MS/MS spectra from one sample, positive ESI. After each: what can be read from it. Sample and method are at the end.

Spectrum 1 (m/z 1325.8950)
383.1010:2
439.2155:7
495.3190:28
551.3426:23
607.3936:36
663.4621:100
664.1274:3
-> Ion formula probably C84H127O8P2+. This ion alone may not settle the call. Much of the strong signal is not assigned to this ion. It comes off at 1257 s.

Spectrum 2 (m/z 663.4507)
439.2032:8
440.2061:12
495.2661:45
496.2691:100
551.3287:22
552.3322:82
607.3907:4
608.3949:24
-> Likely Tris(2,4-di-tert-butylphenyl)phosphate, CC(C)(C)c1ccc(OP(=O)(Oc2ccc(C(C)(C)C)cc2C(C)(C)C)Oc2ccc(C(C)(C)C)cc2C(C)(C)C)c(C(C)(C)C)c1 (C42H63O4P, [M+H]+). It comes off at 1261 s.

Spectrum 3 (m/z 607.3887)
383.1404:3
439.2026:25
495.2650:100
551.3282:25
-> Neutral losses: C4H8 to 551.3282. Likely formula C38H55O4P ([M+H]+, ion C38H56O4P+). Class: Organic phosphoric acids and derivatives. Estimated probability 0.88. It comes off at 1261 s.
Possible structures for C38H55O4P [M+H]+ (probability): CC(C)(C)c1ccc(OP(=O)(Oc2ccc(C(C)(C)C)cc2C(C)(C)C)Oc2ccc(C(C)(C)C)cc2C(C)(C)C)cc1 (in silico) 0.16; (2-tert-butylphenyl) bis(2,4-ditert-butylphenyl) phosphate, CC(C)(C)c1ccc(OP(=O)(Oc2ccccc2C(C)(C)C)Oc2ccc(C(C)(C)C)cc2C(C)(C)C)c(C(C)(C)C)c1 0.04; something else 0.80

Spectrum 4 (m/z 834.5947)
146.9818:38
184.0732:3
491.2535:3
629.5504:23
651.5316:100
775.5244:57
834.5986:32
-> Neutral losses: C3H9N to 775.5244. Ion formula probably C46H86NNaO8P+. Estimated probability 0.59. It comes off at 1270 s.

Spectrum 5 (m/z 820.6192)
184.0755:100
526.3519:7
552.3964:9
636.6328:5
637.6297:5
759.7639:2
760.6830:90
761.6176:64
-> Likely formula C48H86NO7P ([M+H]+, ion C48H87NO7P+). Estimated probability 0.81. It comes off at 1281 s.

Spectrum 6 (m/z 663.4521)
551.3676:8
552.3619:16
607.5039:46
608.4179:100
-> Ion formula C42H64O4P+; adduct and structure open. This scan alone may not settle the call. It comes off at 1281 s.

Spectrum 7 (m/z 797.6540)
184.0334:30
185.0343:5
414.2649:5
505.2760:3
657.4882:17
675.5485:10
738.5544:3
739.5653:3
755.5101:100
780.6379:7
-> Ion formula probably C46H90N2O6P+. This scan alone may not settle the call. Much of the strong signal is not assigned to this ion. It comes off at 1282 s.

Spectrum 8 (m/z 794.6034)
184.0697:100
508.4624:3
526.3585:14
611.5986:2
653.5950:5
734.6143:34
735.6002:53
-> Ion formula probably C46H85NO7P+. It comes off at 1284 s.

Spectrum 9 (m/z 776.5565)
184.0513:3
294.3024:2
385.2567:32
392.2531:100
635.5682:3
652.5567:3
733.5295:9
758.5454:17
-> Neutral losses: H2O to 758.5454. Ion formula probably C45H79NO7P+. This scan alone may not settle the call. It comes off at 1286 s.

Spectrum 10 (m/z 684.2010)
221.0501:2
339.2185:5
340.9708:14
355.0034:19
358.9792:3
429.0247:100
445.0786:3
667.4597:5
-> Reads as siloxane background ion. This scan alone may not settle the call. Estimated probability 0.93. It comes off at 1298 s.

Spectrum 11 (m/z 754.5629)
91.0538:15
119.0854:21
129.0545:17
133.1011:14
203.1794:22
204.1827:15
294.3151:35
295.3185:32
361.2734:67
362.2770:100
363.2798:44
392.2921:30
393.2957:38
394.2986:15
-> Low-mass fragments fit 133.1011 C10H13+, 129.0545 C6H9O3+, 119.0854 C9H11+, 91.0538 C7H7+. It comes off at 1298 s.

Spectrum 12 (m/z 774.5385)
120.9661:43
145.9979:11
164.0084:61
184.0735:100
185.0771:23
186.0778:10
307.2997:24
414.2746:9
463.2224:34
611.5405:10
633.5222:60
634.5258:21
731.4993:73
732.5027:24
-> Neutral losses: C2H8NO4P to 633.5222. Ion formula probably C43H78NNaO7P+. Class: Glycerophospholipids. This scan alone may not settle the call. Estimated probability 0.76. It comes off at 1300 s.

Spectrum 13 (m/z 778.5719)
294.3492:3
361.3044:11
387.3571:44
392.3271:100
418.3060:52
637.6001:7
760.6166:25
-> Ion formula probably C45H81NO7P+. Class: Glycerophospholipids. Estimated probability 0.81. It comes off at 1303 s.

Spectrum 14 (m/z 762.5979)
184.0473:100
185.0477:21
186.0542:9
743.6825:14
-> Ion formula probably C42H85NO8P+. This scan alone may not settle the call. Much of the strong signal is not assigned to this ion. It comes off at 1309 s.

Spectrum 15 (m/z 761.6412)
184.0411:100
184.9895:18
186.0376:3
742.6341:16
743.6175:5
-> Ion formula probably C43H88N2O6P+. What was isolated is the M+2 isotope of that ion. It comes off at 1309 s.

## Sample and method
Species: Homo sapiens
Method: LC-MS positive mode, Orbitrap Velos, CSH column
Extract: modified Folch chloroform/methanol
Material: plasma
Title: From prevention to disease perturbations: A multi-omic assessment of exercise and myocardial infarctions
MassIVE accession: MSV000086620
